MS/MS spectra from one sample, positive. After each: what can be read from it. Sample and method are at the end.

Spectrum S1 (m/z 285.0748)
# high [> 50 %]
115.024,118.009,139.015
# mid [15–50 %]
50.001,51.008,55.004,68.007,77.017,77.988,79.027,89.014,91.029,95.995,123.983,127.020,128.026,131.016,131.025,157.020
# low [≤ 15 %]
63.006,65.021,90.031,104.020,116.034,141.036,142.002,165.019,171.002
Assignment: Composition C16H13O5+; not identified further. This scan alone may not settle the call. Much of the strong signal is not assigned to this ion. RT 1.6 min.

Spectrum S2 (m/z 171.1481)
# high [> 50 %]
55.053 [C4H7+],63.021 [C5H3+]
# mid [15–50 %]
51.021 [C4H3+],58.026,72.043 [C3H6NO+ (loss of C6H13N)],77.037 [C6H5+ (loss of C3H14N2O)],103.040,115.054
# low [≤ 15 %]
52.016 [C3H2N+],53.001 [C3HO+]
Assignment: Likely formula C9H18N2O ([M+H]+, ion C9H19N2O+). Confidence 0.85. RT 1.6 min.

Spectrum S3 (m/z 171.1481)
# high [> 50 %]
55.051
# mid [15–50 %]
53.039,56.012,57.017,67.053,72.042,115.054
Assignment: Composition C9H19N2O+; not identified further. This scan alone may not settle the call. Much of the strong signal is not assigned to this ion. RT 1.6 min.

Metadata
Source: Antarctic bacteria
Acquired on: Agilent QTOF
Sample: medium: IMA
Project: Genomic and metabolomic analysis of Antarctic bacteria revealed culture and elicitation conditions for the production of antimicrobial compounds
Keywords: Metabolome, Antarctic, Bacteria
Accession: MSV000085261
